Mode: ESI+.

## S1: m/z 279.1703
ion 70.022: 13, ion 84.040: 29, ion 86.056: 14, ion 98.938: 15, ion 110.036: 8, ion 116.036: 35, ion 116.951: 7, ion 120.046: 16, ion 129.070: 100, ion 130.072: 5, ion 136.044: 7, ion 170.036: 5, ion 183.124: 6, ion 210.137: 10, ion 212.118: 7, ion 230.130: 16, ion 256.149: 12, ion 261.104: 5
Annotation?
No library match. Tentative formulas, best first: C15H23N2O3+ (37% of fragment height). By mass alone: 129.070 C10H9+. tR 144 s.

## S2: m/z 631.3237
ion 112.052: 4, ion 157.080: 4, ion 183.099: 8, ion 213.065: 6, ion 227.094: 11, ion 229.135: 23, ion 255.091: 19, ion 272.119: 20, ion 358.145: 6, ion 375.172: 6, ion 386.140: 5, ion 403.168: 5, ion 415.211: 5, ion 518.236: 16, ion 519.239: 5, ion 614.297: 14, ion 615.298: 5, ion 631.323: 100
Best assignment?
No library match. Formula: undetermined. Mass differences fit NH3 to 614.297. tR 153 s.

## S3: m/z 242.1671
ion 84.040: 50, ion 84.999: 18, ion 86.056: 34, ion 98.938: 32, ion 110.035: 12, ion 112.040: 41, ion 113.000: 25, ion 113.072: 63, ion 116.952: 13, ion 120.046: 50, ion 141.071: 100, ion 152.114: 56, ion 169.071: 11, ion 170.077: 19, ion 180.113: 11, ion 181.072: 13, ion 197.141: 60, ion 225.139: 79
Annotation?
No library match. Formula: undetermined. tR 32 s.

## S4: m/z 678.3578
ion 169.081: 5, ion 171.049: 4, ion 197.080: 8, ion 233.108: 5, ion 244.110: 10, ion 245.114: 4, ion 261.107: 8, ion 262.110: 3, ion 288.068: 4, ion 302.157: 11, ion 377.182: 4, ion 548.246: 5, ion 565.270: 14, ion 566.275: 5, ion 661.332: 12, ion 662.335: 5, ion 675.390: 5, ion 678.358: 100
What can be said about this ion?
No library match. Formula: undetermined. tR 145 s.

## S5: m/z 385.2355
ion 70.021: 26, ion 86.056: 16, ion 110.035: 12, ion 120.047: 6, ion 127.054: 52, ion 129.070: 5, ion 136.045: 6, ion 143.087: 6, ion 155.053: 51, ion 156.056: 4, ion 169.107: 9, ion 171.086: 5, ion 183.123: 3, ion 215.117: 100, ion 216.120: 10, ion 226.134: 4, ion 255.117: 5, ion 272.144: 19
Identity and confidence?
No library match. Formula: undetermined. By mass alone: 129.070 C10H9+, 127.054 C10H7+. tR 153 s.

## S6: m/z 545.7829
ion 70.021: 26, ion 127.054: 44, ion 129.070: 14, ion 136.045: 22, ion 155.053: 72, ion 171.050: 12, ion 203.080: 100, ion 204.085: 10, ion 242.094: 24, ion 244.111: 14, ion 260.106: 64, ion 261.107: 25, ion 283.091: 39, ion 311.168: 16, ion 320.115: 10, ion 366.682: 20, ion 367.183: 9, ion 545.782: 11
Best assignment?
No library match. Formula: undetermined. By mass alone: 129.070 C10H9+, 127.054 C10H7+. tR 139 s.

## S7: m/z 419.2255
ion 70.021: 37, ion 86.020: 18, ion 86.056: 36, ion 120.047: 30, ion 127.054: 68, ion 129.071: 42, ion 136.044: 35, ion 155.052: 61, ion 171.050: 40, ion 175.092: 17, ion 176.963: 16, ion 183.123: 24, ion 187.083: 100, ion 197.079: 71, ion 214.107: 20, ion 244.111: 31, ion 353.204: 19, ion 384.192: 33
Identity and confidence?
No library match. Formula: undetermined. By mass alone: 129.071 C10H9+, 127.054 C10H7+. tR 133 s.

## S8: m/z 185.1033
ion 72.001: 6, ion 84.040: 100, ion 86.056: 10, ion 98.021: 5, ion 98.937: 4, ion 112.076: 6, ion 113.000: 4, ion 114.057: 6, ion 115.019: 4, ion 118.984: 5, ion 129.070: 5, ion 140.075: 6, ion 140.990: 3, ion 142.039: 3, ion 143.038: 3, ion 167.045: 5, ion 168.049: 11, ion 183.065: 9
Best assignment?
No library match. Formula: undetermined. By mass alone: 112.076 C6H10NO+. tR 137 s.

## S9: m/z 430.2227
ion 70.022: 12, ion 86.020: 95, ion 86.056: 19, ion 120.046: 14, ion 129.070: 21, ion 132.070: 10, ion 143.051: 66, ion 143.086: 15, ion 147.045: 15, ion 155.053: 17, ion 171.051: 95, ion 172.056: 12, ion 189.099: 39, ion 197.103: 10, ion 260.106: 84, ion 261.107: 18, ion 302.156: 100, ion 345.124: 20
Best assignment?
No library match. Formula: undetermined. By mass alone: 143.086 C11H11+, 129.070 C10H9+. tR 71 s.

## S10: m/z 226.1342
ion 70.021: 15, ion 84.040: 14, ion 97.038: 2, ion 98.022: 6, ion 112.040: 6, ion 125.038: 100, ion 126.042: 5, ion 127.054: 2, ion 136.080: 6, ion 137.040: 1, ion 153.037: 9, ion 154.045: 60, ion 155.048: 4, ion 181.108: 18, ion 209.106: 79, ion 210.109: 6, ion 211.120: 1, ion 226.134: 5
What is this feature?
Ion formula probably C14H16N3+. A better scan would help confirm this. tR 20 s.

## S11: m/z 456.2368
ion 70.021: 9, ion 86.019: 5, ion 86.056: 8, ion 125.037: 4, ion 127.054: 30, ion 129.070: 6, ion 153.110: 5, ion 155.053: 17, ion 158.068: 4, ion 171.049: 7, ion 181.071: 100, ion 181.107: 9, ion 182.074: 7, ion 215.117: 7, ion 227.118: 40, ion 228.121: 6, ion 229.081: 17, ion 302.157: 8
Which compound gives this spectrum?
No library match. Formula: undetermined. By mass alone: 129.070 C10H9+, 127.054 C10H7+. tR 124 s.

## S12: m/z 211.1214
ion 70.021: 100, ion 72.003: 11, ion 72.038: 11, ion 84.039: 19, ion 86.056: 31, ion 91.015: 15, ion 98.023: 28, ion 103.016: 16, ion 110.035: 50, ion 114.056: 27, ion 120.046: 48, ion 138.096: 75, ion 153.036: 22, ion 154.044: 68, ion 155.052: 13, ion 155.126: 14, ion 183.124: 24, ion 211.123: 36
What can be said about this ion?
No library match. Formula: undetermined. tR 98 s.

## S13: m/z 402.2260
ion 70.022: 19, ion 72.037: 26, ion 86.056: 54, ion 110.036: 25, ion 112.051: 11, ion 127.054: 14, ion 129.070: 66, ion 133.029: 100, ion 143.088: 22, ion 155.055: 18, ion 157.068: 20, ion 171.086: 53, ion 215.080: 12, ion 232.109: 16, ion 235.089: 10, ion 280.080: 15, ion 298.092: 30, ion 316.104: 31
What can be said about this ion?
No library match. Formula: undetermined. By mass alone: 129.070 C10H9+, 127.054 C10H7+. tR 64 s.

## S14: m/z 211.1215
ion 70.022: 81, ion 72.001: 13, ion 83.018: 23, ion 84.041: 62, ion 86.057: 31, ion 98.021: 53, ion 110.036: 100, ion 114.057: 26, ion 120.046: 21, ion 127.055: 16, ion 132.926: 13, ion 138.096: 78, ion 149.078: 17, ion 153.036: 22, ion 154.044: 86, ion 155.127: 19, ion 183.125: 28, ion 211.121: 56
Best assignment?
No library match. Formula: undetermined. Mass differences fit CO to 183.125. By mass alone: 127.055 C10H7+. tR 59 s.

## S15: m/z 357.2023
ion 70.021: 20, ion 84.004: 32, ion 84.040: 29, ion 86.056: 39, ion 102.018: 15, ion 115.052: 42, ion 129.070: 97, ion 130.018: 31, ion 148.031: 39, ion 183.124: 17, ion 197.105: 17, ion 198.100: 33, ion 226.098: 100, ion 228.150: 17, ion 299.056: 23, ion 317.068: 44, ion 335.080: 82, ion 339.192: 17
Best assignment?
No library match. Formula: undetermined. Mass differences fit H2O to 339.192. By mass alone: 129.070 C10H9+. tR 145 s.

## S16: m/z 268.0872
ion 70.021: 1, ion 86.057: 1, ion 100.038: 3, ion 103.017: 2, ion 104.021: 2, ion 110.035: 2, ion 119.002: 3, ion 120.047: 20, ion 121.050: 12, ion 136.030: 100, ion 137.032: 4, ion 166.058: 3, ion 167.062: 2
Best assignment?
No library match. Formula: undetermined. tR 26 s.

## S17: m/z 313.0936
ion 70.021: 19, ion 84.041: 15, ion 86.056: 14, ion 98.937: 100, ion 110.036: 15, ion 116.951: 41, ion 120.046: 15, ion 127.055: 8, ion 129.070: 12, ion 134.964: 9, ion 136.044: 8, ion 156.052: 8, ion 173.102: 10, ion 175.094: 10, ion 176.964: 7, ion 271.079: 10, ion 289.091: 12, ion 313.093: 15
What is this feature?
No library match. Formula: undetermined. By mass alone: 129.070 C10H9+, 127.055 C10H7+. tR 92 s.

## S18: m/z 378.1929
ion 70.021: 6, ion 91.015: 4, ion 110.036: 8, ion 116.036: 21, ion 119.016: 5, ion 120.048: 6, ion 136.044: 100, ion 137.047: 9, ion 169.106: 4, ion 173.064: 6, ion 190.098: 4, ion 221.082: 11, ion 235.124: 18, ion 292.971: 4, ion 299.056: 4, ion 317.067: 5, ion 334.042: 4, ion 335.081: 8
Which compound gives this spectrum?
Reads as magnesium adduct ion (MgC11H31N4O7Na+). A better scan would help confirm this. tR 84 s.

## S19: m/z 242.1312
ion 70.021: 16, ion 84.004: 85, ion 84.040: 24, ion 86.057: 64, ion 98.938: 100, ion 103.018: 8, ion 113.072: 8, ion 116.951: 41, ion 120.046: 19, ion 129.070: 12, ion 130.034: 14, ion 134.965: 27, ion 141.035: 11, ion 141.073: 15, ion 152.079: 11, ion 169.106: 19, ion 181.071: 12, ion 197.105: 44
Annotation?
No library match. Formula: undetermined. By mass alone: 113.072 C5H9N2O+. tR 67 s.

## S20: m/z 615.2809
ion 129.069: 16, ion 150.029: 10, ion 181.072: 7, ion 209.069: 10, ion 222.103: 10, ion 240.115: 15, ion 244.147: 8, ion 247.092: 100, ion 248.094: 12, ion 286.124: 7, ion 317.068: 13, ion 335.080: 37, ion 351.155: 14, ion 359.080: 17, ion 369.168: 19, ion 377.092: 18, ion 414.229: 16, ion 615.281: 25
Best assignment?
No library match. Formula: undetermined. By mass alone: 150.029 C6H4N3O2+, 129.069 C10H9+. tR 81 s.

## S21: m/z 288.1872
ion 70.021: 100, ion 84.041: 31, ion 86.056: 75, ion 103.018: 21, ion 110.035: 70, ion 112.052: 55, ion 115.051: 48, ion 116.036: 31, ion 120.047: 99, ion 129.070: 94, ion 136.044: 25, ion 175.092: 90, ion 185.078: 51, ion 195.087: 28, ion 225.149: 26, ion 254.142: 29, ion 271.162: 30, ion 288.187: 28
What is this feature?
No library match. Formula: undetermined. tR 145 s.

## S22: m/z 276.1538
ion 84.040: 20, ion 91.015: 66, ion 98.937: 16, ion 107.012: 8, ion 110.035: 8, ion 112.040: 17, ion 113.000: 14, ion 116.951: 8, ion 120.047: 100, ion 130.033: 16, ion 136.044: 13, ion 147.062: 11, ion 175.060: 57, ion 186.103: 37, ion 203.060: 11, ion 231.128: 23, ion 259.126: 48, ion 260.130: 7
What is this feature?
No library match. Formula: undetermined. Mass differences fit NH3 to 259.126. tR 38 s.

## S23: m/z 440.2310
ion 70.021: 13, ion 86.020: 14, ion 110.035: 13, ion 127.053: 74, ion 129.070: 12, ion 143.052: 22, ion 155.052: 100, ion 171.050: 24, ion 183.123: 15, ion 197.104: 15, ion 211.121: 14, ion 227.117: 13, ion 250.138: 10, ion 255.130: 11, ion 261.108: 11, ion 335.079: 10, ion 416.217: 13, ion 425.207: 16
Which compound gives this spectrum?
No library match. Formula: undetermined. By mass alone: 129.070 C10H9+. tR 94 s.

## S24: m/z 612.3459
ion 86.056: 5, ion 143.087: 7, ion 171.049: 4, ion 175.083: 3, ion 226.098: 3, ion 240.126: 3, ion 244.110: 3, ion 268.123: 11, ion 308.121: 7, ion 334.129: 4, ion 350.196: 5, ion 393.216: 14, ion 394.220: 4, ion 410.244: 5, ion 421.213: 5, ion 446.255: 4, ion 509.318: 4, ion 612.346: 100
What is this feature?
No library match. Formula: undetermined. tR 147 s.

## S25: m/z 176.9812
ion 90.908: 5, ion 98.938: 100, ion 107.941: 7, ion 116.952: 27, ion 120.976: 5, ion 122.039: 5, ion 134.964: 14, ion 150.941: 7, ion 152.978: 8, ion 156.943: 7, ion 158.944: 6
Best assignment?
Likely inorganic or metal-containing ion. tR 3 s.

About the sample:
Organism: Paenibacillus
Instrument: impact HD
Study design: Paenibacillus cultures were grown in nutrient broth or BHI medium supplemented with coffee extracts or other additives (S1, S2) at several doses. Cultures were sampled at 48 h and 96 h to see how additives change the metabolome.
Material: bacterial culture extract
Time: 96 h
Medium: BHI
Project: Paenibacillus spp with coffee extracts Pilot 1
